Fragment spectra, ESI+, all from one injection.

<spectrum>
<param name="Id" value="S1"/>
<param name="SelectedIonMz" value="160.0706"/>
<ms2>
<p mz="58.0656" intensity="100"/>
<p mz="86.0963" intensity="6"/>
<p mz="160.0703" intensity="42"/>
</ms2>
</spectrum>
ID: By mass alone: 58.0656 C3H8N+. Observed at 170 s.

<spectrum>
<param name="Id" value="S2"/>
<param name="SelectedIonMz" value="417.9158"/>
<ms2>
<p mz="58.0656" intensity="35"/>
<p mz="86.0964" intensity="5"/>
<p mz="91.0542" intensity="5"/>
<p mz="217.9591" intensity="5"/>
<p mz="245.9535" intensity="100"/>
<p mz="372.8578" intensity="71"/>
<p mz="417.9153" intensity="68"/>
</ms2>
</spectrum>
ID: Reads as inorganic or metal-containing ion. Observed at 169 s.

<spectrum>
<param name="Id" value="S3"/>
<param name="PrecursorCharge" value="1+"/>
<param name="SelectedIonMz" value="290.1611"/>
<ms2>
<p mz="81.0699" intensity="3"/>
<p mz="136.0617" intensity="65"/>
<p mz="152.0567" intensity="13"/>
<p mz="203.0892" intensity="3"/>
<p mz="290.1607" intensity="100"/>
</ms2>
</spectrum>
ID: Ranked ion formulas (unconfirmed): C14H20N5O2+ 0.61. The first would be C14H19N5O2 as [M+H]+. Under C14H20N5O2+: fragments: 152.0567 C5H6N5O+, 136.0617 C5H6N5+, 81.0699 C6H9+. Observed at 174 s.

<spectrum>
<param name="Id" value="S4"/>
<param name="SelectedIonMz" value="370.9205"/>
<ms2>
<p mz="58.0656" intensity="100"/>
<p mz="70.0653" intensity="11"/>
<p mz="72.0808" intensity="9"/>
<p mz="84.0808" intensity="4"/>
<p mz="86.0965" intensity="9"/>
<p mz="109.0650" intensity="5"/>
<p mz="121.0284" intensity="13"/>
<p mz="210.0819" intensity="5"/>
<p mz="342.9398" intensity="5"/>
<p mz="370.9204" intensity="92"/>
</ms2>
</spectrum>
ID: By mass alone: 86.0965 C5H12N+, 72.0808 C4H10N+, 70.0653 C4H8N+, 58.0656 C3H8N+. Observed at 174 s.

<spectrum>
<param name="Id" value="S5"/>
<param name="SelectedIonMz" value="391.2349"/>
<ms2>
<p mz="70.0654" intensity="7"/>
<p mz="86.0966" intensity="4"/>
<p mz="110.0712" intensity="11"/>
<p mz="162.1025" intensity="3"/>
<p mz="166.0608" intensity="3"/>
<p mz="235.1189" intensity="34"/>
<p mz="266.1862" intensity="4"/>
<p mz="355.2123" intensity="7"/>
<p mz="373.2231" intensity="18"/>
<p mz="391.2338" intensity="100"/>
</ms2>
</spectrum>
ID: Mass differences fit H2O to 373.2231. Ranked ion formulas (unconfirmed): C20H31N4O4+ 0.69. The first would be C20H30N4O4 as [M+H]+. Under C20H31N4O4+: fragments: 373.2231 C20H29N4O3+, 355.2123 C20H27N4O2+, 266.1862 C14H24N3O2+, 235.1189 C11H15N4O2+, 166.0608 C7H8N3O2+, 162.1025 C9H12N3+, 110.0712 C5H8N3+, 86.0966 C5H12N+, 70.0654 C4H8N+. Observed at 171 s.

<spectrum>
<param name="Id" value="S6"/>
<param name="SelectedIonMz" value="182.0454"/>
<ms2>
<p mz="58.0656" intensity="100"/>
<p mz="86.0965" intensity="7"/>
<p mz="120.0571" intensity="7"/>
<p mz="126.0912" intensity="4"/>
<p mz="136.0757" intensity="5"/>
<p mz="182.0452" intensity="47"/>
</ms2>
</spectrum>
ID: Ranked ion formulas (unconfirmed): C8H8NO4+ 0.64. Observed at 169 s.

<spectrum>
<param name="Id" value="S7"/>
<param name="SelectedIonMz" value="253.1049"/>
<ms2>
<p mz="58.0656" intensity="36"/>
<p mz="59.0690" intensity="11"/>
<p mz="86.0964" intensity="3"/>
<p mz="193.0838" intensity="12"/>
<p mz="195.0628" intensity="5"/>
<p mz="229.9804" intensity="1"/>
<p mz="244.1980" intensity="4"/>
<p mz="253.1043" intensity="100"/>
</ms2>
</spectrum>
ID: Ion formula probably C11H18NaO5+. Another ion of the same compound would help confirm this. Observed at 171 s.

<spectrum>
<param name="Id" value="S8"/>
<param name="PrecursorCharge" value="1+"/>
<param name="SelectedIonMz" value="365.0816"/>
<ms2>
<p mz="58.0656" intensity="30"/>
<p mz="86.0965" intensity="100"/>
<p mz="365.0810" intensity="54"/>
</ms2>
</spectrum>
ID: By mass alone: 86.0965 C5H12N+, 58.0656 C3H8N+. Observed at 173 s.

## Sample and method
Source given for the study: environmental samples
MS platform: Q Exactive
Preparation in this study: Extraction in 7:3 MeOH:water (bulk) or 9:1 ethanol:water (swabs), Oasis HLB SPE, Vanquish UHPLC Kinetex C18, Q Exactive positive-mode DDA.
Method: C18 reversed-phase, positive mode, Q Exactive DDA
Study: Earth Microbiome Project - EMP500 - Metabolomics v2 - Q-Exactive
